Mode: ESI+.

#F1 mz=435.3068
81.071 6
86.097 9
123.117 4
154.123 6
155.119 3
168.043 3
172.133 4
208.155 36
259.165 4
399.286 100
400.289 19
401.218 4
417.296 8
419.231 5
Ion C21H43N2O7+, likely [M+H]+ of C21H42N2O7; structure open. Eluted at 7.9 min.
Fragment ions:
  417.296 C21H41N2O6+
  399.286 C21H39N2O5+
  208.155 C9H22NO4+
  154.123 C9H16NO+
  86.097 C5H12N+
  81.071 C6H9+

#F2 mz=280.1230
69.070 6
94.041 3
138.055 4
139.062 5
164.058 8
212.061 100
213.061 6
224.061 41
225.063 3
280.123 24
Ion formula probably C12H18N5OS+. Eluted at 8.0 min.
Fragment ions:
  280.123 C12H18N5OS+ (precursor)
  224.061 C8H10N5OS+
  212.061 C7H10N5OS+
  164.058 C6H6N5O+
  139.062 C5H7N4O+
  69.070 C5H9+

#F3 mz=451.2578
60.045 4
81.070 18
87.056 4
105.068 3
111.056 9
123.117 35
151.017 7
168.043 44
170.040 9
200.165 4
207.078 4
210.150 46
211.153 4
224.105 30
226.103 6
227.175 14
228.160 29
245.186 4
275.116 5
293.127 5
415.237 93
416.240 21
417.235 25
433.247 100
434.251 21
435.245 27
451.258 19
Neutral losses: H2O to 433.247, 2 H2O to 415.237. Low-mass fragments fit 123.117 C9H15+, 111.056 C5H7N2O+, 81.070 C6H9+. No formula scored well. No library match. Eluted at 8.1 min.

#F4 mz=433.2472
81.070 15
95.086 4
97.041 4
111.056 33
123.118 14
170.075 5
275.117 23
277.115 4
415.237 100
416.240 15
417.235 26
Neutral losses: H2O to 415.237. Low-mass fragments fit 123.118 C9H15+, 111.056 C5H7N2O+, 81.070 C6H9+. No formula scored well. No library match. Eluted at 8.1 min.

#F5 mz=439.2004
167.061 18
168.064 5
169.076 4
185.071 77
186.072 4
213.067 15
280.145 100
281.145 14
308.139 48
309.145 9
Ion C23H27N4O5+, likely [M+H]+ of C23H26N4O5; structure open. Eluted at 8.2 min.
Fragment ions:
  308.139 C18H18N3O2+
  280.145 C17H18N3O+
  213.067 C12H9N2O2+
  185.071 C11H9N2O+
  167.061 C11H7N2+

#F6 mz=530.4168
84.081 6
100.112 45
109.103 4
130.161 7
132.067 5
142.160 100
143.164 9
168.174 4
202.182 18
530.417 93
Low-mass fragments fit 142.160 C9H20N+, 100.112 C6H14N+, 84.081 C5H10N+. Tentative formulas, best first: C28H56N3O6+ 0.23. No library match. Eluted at 8.1 min.

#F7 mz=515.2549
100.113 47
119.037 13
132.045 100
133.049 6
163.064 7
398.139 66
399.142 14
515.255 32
Low-mass fragments fit 100.113 C6H14N+. Tentative formulas, best first: C31H35N2O5+ 0.15. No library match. Eluted at 7.9 min.

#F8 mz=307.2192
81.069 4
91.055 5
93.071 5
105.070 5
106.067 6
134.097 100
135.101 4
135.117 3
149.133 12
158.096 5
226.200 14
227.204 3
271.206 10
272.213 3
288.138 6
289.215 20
Low-mass fragments fit 149.133 C11H17+, 134.097 C9H12N+, 105.070 C8H9+, 93.071 C7H9+. No formula scored well. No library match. Eluted at 8.0 min.

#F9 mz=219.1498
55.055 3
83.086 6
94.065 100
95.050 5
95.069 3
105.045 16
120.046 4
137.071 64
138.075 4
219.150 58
[M+H]+ of C13H18N2O, probably 1-cyclohexyl-3-phenylurea, O=C(Nc1ccccc1)NC1CCCCC1. Likely class: Benzene and substituted derivatives. Eluted at 7.9 min.
Fragment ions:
  219.150 C13H19N2O+ (precursor)
  137.071 C7H9N2O+
  105.045 C6H5N2+
  95.050 C6H7O+
  94.065 C6H8N+
  83.086 C6H11+
Possible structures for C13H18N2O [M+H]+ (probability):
  76% 1-cyclohexyl-3-phenylurea, O=C(Nc1ccccc1)NC1CCCCC1
  24% not listed

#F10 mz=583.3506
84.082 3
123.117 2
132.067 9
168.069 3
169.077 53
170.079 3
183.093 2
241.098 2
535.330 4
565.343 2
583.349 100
Low-mass fragments fit 132.067 C5H10NO3+, 84.082 C5H10N+. Tentative formulas, best first: C32H47N4O6+ 0.18. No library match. Eluted at 8.0 min.

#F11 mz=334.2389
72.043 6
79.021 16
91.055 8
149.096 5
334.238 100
Ion formula probably C20H32NO3+. Eluted at 8.1 min.

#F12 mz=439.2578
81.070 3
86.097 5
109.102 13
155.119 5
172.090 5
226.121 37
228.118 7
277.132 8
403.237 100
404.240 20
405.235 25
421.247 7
Neutral losses: 2 H2O to 403.237. Low-mass fragments fit 109.102 C8H13+. No formula scored well. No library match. Eluted at 8.0 min.

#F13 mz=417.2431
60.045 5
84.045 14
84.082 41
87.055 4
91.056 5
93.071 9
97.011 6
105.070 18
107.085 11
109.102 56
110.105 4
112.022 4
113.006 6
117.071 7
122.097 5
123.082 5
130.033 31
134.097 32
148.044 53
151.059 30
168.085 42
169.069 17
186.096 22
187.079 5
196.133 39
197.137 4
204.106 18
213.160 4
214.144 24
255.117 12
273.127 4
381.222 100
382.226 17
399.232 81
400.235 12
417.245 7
Neutral losses: H2O to 399.232, 2 H2O to 381.222. Low-mass fragments fit 134.097 C9H12N+, 123.082 C8H11O+, 117.071 C9H9+, 109.102 C8H13+, 107.085 C8H11+, 105.070 C8H9+, 93.071 C7H9+, 84.082 C5H10N+, 84.045 C4H6NO+, 60.045 C2H6NO+. Tentative formulas, best first: C20H37N2O5S+ 0.18. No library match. Eluted at 7.9 min.

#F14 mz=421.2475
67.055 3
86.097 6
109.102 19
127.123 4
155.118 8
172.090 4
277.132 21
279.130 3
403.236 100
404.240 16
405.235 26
Low-mass fragments fit 109.102 C8H13+, 86.097 C5H12N+. No formula scored well. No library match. Eluted at 8.0 min.

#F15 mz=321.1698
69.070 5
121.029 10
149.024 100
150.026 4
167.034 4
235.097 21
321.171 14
Ion formula probably C18H25O5+. Eluted at 7.8 min.
Fragment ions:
  321.171 C18H25O5+ (precursor)
  235.097 C13H15O4+
  149.024 C8H5O3+
  121.029 C7H5O2+
  69.070 C5H9+
Possible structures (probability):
  6% bis(3-hydroxy-2,2-dimethylpropyl) benzene-1,2-dicarboxylate, CC(C)(CO)COC(=O)c1ccccc1C(=O)OCC(C)(C)CO as [M+H-H2O]+
  4% O=C1OCCCCCOCCCCCOC(=O)c2ccccc21 as [M+H]+ (in silico)
  90% not listed

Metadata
Sample origin: Streptomyces sp. BRA-346
MS platform: ESI-qQTOF Impact II
Study design: Streptomyces sp. BRA-346 was cultured in A1 medium with or without chemical elicitors to induce epoxyketone peptide production. Crude ethyl acetate extracts and 50% methanol C8 fractions were compared by UPLC-MS/MS and molecular networking.
Treatment: no elicitor (control)
Medium: A1 medium
Data set: Streptomyces sp. BRA-346 ChemicalElicitation
Keywords: Marine Bacteria, Chemical Elicitation, Epoxyketone peptides, Proteasome inhibitors, Metabolomics, NP3_MS_Workflow
